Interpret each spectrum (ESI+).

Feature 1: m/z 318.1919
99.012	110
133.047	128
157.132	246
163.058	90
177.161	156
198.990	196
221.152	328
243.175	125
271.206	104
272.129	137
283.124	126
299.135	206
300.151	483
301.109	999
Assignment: Composition C15H28NO6+; not identified further. A better scan would help confirm this. Much of the strong signal is not assigned to this ion. Retention time: 2.3 min.

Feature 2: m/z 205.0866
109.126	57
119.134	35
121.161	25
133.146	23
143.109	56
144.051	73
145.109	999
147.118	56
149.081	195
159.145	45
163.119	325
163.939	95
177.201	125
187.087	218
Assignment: Best ion formula, uncertain: C12H13O3+. A better scan would help confirm this. Much of the strong signal is not assigned to this ion. Retention time: 3.2 min.

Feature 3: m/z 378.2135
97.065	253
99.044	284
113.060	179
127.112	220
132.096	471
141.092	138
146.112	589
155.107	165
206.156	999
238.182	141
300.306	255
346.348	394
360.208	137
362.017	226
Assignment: Low-mass fragments fit 155.107 C9H15O2+, 141.092 C8H13O2+, 127.112 C8H15O+, 113.060 C6H9O2+, 99.044 C5H7O2+, 97.065 C6H9O+. Formula: undetermined. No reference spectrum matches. Retention time: 3.4 min.

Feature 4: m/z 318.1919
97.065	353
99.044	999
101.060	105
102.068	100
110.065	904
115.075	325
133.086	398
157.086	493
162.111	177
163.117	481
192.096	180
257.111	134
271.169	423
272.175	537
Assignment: Composition C15H28NO6+; not identified further. A better scan would help confirm this. Retention time: 2.2 min.

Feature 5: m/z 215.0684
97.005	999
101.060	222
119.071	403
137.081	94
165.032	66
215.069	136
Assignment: Best ion formula, uncertain: C6H16O6P+. Class: Organic phosphonic acids and derivatives. (p = 0.68). Retention time: 2.3 min.
Peaks:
  97.005 CH6O3P+
  101.060 C5H9O2+
  119.071 C5H11O3+
  165.032 C5H10O4P+
  215.069 precursor

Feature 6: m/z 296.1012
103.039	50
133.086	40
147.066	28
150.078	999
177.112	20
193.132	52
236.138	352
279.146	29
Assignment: Low-mass fragments fit 150.078 C6H8N5+, 103.039 C4H7O3+. Formula: undetermined. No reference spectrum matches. Retention time: 2.4 min.

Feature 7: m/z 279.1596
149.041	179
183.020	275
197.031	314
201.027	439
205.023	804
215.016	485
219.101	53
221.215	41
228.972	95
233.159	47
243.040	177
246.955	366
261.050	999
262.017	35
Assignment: Best ion formula, uncertain: C16H23O4+. A better scan would help confirm this. Much of the strong signal is not assigned to this ion. Retention time: 2.2 min.

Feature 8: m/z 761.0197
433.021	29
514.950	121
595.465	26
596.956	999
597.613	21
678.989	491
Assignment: Likely salt cluster ion: C18H27O18Na10+. A better scan would help confirm this. (p = 0.84). Retention time: 2.7 min.

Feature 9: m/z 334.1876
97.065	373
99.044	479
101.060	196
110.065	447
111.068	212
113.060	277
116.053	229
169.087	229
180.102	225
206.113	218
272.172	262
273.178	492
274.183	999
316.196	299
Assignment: Low-mass fragments fit 169.087 C9H13O3+, 113.060 C6H9O2+, 101.060 C5H9O2+, 99.044 C5H7O2+, 97.065 C6H9O+. Formula: undetermined. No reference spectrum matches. Retention time: 3.2 min.

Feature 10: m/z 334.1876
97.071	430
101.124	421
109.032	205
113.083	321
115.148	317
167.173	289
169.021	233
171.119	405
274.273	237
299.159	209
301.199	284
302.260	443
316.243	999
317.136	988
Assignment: Low-mass fragments fit 115.148 C8H19+, 113.083 C4H9N4+. Formula: undetermined. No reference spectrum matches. Retention time: 3.2 min.

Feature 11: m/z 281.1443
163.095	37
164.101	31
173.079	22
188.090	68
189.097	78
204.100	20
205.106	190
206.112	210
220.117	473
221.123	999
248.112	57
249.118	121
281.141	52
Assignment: Losses from the precursor: CH4O to 249.118, C2H4O2 to 221.123, C2H5NO2 to 206.112. Formula: undetermined. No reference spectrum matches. Retention time: 3.0 min.

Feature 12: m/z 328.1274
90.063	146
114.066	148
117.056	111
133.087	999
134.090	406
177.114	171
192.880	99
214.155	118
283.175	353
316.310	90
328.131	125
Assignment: Low-mass fragments fit 133.087 C6H13O3+, 114.066 C4H8N3O+. Formula: undetermined. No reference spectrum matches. Retention time: 2.4 min.

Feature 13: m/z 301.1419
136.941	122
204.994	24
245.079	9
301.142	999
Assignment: Best ion formula, uncertain: C16H22NaO4+. A better scan would help confirm this. Retention time: 2.8 min.

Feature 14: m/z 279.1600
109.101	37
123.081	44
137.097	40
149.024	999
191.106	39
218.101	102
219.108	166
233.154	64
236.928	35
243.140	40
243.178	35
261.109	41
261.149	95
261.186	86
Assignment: Likely formula C16H22O4 ([M+H]+, ion C16H23O4+). Class: Benzene and substituted derivatives. (p = 0.80). Retention time: 3.1 min.
Peaks:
  123.081 C8H11O+
  137.097 C9H13O+
  149.024 C8H5O3+
  233.154 C15H21O2+
  261.149 C16H21O3+

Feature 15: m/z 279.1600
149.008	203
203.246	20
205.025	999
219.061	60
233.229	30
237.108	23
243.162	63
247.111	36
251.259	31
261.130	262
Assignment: Composition C16H23O4+; not identified further. A better scan would help confirm this. Much of the strong signal is not assigned to this ion. Retention time: 3.1 min.

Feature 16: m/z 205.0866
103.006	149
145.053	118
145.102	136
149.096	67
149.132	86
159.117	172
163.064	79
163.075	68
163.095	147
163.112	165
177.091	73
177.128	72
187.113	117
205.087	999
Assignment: Best ion formula, uncertain: C12H13O3+. A better scan would help confirm this. Retention time: 3.2 min.

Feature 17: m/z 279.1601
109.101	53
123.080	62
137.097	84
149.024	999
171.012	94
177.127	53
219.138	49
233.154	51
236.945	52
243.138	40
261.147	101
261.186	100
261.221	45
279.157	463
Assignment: Likely formula C16H22O4 ([M+H]+, ion C16H23O4+). Class: Benzene and substituted derivatives. (p = 0.87). Retention time: 3.2 min.
Ranked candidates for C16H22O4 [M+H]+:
  Dibutyl phthalate, CCCCOC(=O)c1ccccc1C(=O)OCCCC, p=0.08
  Diisobutyl phthalate, CC(C)COC(=O)c1ccccc1C(=O)OCC(C)C, p=0.03
  not listed, p=0.89
Peaks:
  109.101 C8H13+
  123.080 C8H11O+
  137.097 C9H13O+
  149.024 C8H5O3+
  177.127 C12H17O+
  219.138 C14H19O2+
  233.154 C15H21O2+
  243.138 C16H19O2+
  279.157 precursor

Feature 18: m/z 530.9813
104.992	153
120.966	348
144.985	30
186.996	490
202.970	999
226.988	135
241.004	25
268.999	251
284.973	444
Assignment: Likely inorganic or metal-containing ion. (p = 0.80). Retention time: 2.7 min.

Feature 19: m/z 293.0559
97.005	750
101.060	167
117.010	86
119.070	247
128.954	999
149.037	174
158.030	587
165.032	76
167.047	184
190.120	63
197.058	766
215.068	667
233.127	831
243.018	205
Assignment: Best ion formula, uncertain: C7H19O8P2+. This ion alone may not settle the call. Retention time: 2.5 min.

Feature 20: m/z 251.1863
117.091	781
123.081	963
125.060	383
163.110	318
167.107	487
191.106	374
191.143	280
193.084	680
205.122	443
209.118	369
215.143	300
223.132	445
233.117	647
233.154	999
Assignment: Low-mass fragments fit 117.091 C6H13O2+. Formula: undetermined. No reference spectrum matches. Retention time: 2.9 min.

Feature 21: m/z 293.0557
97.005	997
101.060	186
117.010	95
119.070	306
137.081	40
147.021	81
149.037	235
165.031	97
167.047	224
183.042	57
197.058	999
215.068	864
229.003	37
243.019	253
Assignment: Candidate ion formulas, none certain: C7H19O8P2+ (100% of fragment height); C12H15NaO5P+ (100% of fragment height). The first would be C7H18O8P2 as [M+H]+. If C7H19O8P2+: assigned ions: 243.019 C6H13O6P2+, 197.058 C6H14O5P+, 183.042 C5H12O5P+, 167.047 C5H12O4P+, 165.031 C5H10O4P+, 149.037 C5H10O3P+, 147.021 C5H8O3P+, 119.070 C5H11O3+, 101.060 C5H9O2+, 97.005 CH6O3P+. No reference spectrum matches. Retention time: 2.3 min.

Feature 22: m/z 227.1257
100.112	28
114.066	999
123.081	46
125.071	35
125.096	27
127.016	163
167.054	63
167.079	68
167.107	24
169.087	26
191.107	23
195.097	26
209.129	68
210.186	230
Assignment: Best ion formula, uncertain: C8H15N6O2+. This ion alone may not settle the call. (p = 0.66). Retention time: 2.4 min.
Peaks:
  114.066 C4H8N3O+

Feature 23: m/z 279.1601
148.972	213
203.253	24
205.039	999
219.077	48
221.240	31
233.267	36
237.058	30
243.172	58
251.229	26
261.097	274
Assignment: Composition C16H23O4+; not identified further. A better scan would help confirm this. Much of the strong signal is not assigned to this ion. Retention time: 3.2 min.

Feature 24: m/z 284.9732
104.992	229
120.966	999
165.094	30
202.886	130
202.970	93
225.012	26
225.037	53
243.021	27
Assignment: Likely inorganic or metal-containing ion. (p = 0.80). Retention time: 2.8 min.

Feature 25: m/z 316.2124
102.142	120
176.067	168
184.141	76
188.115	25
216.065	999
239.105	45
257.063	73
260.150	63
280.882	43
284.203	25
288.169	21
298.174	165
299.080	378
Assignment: Best ion formula, uncertain: C16H30NO5+. Much of the strong signal is not assigned to this ion. Retention time: 3.1 min.

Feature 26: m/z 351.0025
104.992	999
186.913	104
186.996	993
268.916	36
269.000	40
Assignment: Likely salt cluster ion: C8H12O8Na5+. (p = 0.97). Retention time: 2.7 min.

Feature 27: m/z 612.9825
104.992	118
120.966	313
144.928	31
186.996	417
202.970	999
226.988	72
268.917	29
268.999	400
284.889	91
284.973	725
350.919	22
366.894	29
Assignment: Likely inorganic or metal-containing ion. (p = 0.80). Retention time: 2.7 min.

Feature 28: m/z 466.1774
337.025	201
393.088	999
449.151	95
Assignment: Candidate ion formulas, none certain: C28H24N3O4+ (74% of fragment height). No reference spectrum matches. Retention time: 3.1 min.

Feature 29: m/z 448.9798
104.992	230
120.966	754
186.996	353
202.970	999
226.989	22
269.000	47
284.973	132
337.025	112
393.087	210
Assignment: Likely inorganic or metal-containing ion. (p = 0.80). Retention time: 2.7 min.

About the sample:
Sample origin: Homo sapiens
Instrument: LTQ Velos ETD
Material: cerebrospinal fluid
Method: lipidomics LC-MS/MS positive mode
Clinical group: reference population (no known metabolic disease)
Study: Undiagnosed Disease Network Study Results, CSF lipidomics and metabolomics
